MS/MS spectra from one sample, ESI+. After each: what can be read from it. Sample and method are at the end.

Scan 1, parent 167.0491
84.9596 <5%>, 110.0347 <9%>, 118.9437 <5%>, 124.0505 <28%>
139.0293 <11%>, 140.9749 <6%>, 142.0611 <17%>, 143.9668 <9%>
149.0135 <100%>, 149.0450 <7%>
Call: No formula scored well. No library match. RT 71 s.

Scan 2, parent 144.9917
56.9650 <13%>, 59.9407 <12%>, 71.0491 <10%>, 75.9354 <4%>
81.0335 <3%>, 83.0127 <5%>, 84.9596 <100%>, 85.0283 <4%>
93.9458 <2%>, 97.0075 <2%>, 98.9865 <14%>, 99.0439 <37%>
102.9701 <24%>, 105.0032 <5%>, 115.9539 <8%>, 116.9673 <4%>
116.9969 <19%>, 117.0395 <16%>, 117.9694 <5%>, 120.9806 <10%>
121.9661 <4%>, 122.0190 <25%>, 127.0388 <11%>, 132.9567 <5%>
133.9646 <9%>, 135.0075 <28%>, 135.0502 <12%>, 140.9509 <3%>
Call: Mass differences fit CO to 116.9969, CH2O2 to 98.9865. No formula scored well. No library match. RT 72 s.

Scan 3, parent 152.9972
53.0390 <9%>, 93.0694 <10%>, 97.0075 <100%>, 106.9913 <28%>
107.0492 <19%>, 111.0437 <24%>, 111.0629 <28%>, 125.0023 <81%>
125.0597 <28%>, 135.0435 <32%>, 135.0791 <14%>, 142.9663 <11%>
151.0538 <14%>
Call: Likely metal adduct ion. This scan alone may not settle the call. RT 69 s.

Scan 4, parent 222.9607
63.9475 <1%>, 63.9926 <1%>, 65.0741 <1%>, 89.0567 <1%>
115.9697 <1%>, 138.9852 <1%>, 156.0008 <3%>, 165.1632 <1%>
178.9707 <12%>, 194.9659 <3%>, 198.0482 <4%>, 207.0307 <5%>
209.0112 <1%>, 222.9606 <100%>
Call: Mass differences fit CO to 194.9659, CO2 to 178.9707. No formula scored well. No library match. RT 71 s.

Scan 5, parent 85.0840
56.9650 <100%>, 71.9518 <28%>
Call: Ion formula probably C5H10N+. What was isolated is the M+1 isotope of that ion. RT 74 s.

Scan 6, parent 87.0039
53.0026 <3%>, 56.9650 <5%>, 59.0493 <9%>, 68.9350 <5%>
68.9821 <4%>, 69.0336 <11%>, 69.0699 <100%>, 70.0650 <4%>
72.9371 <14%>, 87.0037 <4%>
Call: No formula scored well. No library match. RT 68 s.

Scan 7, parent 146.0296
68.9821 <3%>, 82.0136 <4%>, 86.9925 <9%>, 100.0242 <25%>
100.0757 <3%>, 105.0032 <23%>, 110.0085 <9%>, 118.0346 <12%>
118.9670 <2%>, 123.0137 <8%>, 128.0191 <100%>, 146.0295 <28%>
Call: Reads as magnesium adduct ion (MgC3H8NO4+). RT 72 s.

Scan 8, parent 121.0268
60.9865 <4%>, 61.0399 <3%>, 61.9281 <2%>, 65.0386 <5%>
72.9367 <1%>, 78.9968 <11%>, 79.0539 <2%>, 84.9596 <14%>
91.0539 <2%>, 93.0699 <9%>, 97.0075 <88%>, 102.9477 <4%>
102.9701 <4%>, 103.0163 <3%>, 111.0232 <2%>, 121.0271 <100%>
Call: Small ions: 65.0386 C5H5+. No formula scored well. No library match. RT 70 s.

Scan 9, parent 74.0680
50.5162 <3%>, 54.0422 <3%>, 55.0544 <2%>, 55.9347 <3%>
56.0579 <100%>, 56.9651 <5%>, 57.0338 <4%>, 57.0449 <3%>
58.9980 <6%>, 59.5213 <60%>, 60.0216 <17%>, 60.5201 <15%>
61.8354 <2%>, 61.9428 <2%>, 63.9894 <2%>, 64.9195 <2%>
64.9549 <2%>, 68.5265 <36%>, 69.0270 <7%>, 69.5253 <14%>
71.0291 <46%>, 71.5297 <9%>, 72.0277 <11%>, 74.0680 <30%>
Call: Ion formula C4H9O+; adduct and structure open. What was isolated is the M+1 isotope of that ion. RT 72 s.

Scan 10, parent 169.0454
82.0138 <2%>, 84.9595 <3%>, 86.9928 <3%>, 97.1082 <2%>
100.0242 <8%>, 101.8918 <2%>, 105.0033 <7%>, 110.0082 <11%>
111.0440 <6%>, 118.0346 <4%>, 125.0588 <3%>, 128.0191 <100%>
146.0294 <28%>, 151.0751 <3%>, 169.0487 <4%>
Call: Reads as magnesium adduct ion (MgC5H9N2O3+). RT 73 s.

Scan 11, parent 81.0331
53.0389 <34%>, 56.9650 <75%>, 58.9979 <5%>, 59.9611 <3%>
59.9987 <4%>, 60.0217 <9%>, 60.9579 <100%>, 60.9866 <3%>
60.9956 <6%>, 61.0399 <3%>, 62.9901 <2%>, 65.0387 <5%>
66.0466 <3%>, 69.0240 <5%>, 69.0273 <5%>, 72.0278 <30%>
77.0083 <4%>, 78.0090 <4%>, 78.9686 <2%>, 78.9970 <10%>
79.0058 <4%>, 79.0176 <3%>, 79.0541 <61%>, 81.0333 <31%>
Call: Ion formula C5H5O+; adduct and structure open. This scan alone may not settle the call. Much of the strong signal is not assigned to this ion. RT 73 s.

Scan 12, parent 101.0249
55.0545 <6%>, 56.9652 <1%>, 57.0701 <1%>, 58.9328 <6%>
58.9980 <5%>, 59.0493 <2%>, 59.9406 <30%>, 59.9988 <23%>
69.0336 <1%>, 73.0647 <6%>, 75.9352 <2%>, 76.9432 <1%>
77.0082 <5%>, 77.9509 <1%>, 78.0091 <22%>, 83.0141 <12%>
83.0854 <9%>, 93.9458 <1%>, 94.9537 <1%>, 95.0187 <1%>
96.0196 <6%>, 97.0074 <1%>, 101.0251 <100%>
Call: Mass differences fit H2O to 83.0141. No formula scored well. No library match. RT 73 s.

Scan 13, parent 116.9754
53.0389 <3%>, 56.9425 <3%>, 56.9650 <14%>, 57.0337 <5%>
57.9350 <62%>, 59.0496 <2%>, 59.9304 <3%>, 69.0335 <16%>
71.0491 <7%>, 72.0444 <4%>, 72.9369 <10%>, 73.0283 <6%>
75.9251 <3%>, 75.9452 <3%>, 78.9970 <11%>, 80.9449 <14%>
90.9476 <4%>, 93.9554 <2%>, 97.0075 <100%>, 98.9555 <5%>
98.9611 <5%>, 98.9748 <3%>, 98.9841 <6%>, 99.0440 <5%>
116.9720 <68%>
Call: No formula scored well. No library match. RT 71 s.

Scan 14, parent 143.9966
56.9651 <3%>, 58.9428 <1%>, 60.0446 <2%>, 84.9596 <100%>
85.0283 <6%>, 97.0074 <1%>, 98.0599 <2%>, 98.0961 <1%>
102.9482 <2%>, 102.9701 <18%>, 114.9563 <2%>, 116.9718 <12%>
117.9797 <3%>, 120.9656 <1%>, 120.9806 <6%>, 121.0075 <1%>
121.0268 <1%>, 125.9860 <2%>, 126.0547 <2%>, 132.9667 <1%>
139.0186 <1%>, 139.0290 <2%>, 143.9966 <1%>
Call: Likely inorganic or metal-containing ion. RT 73 s.

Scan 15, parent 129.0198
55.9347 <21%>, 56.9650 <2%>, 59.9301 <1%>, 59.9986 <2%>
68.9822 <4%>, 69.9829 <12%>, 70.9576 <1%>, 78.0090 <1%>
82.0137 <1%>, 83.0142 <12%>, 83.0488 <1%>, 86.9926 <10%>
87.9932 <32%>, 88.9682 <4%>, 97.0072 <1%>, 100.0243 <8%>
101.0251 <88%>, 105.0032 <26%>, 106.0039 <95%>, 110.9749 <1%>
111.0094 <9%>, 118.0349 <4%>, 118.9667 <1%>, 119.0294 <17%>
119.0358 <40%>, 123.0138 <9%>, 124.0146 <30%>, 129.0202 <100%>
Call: Mass differences fit CO to 101.0251, CH2O2 to 83.0142. No formula scored well. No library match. RT 72 s.

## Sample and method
Organism: Homo sapiens
Material: breast milk
Method: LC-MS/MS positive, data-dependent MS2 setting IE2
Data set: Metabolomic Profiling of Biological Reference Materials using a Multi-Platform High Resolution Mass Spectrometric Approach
